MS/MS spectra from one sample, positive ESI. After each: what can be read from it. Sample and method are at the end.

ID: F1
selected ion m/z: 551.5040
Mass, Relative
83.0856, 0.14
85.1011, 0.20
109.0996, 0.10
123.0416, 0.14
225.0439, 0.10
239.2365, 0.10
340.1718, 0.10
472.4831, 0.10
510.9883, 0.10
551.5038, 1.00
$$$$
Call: Ion formula probably C35H67O4+. A better scan would help confirm this. Retention time: 546 s.

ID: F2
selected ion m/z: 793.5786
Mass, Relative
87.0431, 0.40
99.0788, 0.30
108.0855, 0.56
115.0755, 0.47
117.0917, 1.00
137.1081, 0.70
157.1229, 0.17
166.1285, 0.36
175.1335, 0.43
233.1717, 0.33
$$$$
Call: By mass alone: 137.1081 C8H13N2+, 117.0917 C6H13O2+. Retention time: 519 s.

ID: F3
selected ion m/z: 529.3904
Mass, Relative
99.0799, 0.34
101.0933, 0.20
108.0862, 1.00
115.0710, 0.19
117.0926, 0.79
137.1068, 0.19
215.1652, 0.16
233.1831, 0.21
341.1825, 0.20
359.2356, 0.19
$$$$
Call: Ion formula probably C33H53O5+. A better scan would help confirm this. Some main peaks are unassigned, so the spectrum may be mixed. Retention time: 527 s.

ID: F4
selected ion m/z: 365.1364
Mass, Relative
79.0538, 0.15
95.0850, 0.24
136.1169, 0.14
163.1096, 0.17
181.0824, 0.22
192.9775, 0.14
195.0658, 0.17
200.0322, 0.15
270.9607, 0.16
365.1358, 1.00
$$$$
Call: Ion formula probably C20H22NaO5+. A better scan would help confirm this. Retention time: 528 s.

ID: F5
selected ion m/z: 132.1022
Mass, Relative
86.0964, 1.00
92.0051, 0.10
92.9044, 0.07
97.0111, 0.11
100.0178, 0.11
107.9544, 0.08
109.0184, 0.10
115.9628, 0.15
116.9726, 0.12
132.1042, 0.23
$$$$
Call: Likely formula C6H13NO2 ([M+H]+, ion C6H14NO2+). A better scan would help confirm this. Retention time: 535 s.
Fragment ions: m/z 86.0964 C5H12N+ (loss of CH2O2)

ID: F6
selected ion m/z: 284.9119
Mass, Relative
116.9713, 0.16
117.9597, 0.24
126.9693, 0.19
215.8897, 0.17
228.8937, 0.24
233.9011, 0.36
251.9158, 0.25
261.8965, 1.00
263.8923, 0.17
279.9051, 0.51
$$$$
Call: Likely inorganic or metal-containing ion. Retention time: 525 s.

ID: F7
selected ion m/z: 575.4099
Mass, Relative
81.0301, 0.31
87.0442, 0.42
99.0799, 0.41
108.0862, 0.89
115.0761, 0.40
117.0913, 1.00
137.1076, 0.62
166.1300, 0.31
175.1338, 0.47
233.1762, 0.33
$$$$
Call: By mass alone: 137.1076 C8H13N2+, 115.0761 C6H11O2+, 87.0442 C4H7O2+. Retention time: 551 s.

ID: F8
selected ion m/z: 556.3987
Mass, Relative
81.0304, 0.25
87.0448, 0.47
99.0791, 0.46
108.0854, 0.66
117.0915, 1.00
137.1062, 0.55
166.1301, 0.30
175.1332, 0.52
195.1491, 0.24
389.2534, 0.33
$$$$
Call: By mass alone: 87.0448 C4H7O2+. Retention time: 535 s.

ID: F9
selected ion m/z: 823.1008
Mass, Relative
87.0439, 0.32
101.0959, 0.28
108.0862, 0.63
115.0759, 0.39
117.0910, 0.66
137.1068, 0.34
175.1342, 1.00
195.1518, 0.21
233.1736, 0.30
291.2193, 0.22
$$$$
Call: By mass alone: 115.0759 C6H11O2+, 87.0439 C4H7O2+. Retention time: 533 s.

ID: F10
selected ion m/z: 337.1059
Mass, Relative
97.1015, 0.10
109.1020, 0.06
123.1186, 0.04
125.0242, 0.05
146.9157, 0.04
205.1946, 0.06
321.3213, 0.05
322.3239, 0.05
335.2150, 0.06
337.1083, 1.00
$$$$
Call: Ion formula probably C18H18NaO5+. Retention time: 528 s.

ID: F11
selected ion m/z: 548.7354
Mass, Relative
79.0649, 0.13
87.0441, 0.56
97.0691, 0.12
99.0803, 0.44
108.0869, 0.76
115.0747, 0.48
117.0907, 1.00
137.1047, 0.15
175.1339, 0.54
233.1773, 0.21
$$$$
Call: By mass alone: 87.0441 C4H7O2+. Retention time: 536 s.

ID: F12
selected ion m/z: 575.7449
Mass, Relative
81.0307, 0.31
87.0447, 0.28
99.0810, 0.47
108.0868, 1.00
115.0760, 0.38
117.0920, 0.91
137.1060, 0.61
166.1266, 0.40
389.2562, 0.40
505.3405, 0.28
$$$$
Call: By mass alone: 117.0920 C6H13O2+, 115.0760 C6H11O2+, 99.0810 C6H11O+, 87.0447 C4H7O2+. Retention time: 550 s.

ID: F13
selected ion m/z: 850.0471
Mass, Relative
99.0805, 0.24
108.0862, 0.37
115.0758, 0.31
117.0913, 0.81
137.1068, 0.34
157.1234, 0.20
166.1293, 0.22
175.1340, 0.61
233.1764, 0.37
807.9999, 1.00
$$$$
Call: Mass differences fit C3H6 to 807.9999. By mass alone: 157.1234 C9H17O2+. Retention time: 553 s.

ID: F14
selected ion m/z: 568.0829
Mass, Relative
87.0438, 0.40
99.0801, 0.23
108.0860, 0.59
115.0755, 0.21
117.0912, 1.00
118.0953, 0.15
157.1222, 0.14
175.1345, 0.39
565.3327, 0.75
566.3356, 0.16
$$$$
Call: By mass alone: 87.0438 C4H7O2+. Retention time: 551 s.

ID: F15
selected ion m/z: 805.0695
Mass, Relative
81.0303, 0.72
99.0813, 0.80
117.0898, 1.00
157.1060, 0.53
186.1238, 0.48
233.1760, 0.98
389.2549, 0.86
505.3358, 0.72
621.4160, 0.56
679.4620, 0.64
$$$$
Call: By mass alone: 99.0813 C6H11O+. Retention time: 519 s.

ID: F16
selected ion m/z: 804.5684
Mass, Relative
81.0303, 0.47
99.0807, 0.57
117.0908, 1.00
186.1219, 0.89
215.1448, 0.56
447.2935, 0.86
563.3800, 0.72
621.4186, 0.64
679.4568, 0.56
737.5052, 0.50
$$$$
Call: Not annotated. Retention time: 519 s.

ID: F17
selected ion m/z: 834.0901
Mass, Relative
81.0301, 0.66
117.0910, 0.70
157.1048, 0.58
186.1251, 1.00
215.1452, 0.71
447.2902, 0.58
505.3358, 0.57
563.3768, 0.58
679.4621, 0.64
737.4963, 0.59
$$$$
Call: Unknown. Retention time: 532 s.

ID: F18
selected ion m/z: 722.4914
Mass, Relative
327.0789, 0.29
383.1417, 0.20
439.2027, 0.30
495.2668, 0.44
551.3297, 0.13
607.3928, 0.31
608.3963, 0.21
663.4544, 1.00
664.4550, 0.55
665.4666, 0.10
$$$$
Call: Ion formula probably C44H69NO5P+. Retention time: 551 s.
Fragment ions: m/z 664.4550 C41H63NO4P+ (loss of C3H6O); m/z 663.4544 C42H64O4P+ (loss of C2H5NO); m/z 607.3928 C38H56O4P+; m/z 551.3297 C34H48O4P+; m/z 495.2668 C30H40O4P+; m/z 439.2027 C26H32O4P+; m/z 383.1417 C22H24O4P+; m/z 327.0789 C18H16O4P+

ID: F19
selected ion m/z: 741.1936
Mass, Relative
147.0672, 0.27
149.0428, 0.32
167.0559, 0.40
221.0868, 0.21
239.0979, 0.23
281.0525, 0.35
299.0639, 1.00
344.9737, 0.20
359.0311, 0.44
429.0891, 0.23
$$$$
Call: No confident match or formula. Retention time: 538 s.

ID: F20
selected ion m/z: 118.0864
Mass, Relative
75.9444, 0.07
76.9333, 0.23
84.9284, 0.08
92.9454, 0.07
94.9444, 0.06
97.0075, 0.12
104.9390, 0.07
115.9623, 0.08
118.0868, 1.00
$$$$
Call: Ion formula probably C5H12NO2+. Retention time: 541 s.

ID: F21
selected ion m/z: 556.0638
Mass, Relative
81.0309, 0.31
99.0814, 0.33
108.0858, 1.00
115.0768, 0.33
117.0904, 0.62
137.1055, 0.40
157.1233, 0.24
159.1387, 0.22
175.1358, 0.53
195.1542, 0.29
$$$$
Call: Ion formula probably C22H18Cl2F6N3O3+. A better scan would help confirm this. Some main peaks are unassigned, so the spectrum may be mixed. Retention time: 533 s.

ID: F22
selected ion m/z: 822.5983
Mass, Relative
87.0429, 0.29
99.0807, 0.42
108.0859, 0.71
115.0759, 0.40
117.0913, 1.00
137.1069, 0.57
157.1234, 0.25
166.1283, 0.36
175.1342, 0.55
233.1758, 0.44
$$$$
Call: By mass alone: 157.1234 C9H17O2+. Retention time: 534 s.

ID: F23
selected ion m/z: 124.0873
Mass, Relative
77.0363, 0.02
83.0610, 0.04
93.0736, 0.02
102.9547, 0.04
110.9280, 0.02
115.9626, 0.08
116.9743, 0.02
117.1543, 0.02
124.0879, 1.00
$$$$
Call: Ion formula probably C6H10N3+. Retention time: 513 s.

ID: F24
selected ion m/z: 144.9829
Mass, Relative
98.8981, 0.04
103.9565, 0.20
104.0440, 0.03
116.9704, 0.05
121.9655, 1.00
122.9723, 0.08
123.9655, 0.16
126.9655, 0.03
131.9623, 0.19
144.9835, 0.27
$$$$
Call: Likely inorganic or metal-containing ion. A better scan would help confirm this. Retention time: 518 s.

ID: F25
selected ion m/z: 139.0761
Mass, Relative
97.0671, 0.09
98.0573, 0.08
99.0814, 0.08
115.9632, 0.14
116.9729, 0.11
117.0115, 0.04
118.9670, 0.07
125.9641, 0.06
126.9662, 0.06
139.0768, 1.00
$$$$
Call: Likely formula C8H10O2 ([M+H]+, ion C8H11O2+). Retention time: 524 s.

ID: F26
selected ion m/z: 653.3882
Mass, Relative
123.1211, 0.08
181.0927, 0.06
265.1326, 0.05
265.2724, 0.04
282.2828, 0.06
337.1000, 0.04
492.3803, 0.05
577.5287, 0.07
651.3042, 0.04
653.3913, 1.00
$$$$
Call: Ion formula probably C35H57O11+. A better scan would help confirm this. Retention time: 555 s.

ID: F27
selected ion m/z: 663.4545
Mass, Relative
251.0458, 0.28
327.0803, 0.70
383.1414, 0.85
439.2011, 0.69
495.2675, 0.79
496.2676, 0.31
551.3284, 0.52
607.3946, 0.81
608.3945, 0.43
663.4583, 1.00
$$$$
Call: Likely Tris(2,4-di-tert-butylphenyl)phosphate, CC(C)(C)c1ccc(OP(=O)(Oc2ccc(C(C)(C)C)cc2C(C)(C)C)Oc2ccc(C(C)(C)C)cc2C(C)(C)C)c(C(C)(C)C)c1 (C42H63O4P, [M+H]+). Retention time: 547 s.
Structure candidates for C42H63O4P [M+H]+, most likely first: 0.81 Tris(2,4-di-tert-butylphenyl)phosphate, CC(C)(C)c1ccc(OP(=O)(Oc2ccc(C(C)(C)C)cc2C(C)(C)C)Oc2ccc(C(C)(C)C)cc2C(C)(C)C)c(C(C)(C)C)c1; 0.19 something else
Fragment ions: m/z 663.4583 C42H64O4P+ (precursor); m/z 607.3946 C38H56O4P+ (loss of C4H8); m/z 551.3284 C34H48O4P+; m/z 495.2675 C30H40O4P+; m/z 383.1414 C22H24O4P+

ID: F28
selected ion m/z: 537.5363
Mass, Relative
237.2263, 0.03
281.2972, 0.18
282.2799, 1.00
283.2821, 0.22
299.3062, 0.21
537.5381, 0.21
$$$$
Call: Likely formula C34H68N2O2 ([M+H]+, ion C34H69N2O2+). A better scan would help confirm this. Retention time: 512 s.
Structure candidates for C34H68N2O2 [M+H]+, most likely first: 0.22 N-[2-(hexadecanoylamino)ethyl]hexadecanamide, CCCCCCCCCCCCCCCC(=O)NCCNC(=O)CCCCCCCCCCCCCCC; 0.04 2-hexyl-N-[2-(2-hexyldecanoylamino)ethyl]decanamide, CCCCCCCCC(CCCCCC)C(=O)NCCNC(=O)C(CCCCCC)CCCCCCCC; 0.74 something else
Fragment ions: m/z 537.5381 C34H69N2O2+ (precursor); m/z 299.3062 C18H39N2O+; m/z 282.2799 C18H36NO+; m/z 281.2972 C18H37N2+

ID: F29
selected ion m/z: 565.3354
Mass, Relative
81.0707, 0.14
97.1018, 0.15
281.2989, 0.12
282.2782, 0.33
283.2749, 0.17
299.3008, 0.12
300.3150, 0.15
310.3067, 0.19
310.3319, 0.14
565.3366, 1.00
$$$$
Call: By mass alone: 97.1018 C7H13+, 81.0707 C6H9+. Retention time: 515 s.

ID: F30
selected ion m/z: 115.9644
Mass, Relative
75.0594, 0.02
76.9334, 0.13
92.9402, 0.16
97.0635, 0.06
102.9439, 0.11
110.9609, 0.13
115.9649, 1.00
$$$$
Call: Likely inorganic or metal-containing ion. Retention time: 529 s.

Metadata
Organism or sample type: Homo sapiens
Acquired on: maXis
Study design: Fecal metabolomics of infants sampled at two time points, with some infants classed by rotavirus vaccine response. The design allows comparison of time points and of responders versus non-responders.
Material: stool
Recent antibiotic use: Never
Extract: ethanol extraction
Clinical group: rotavirus vaccine responder
Data set: CMI - UVA Fecal Metabolomics 10.11.2018
Repository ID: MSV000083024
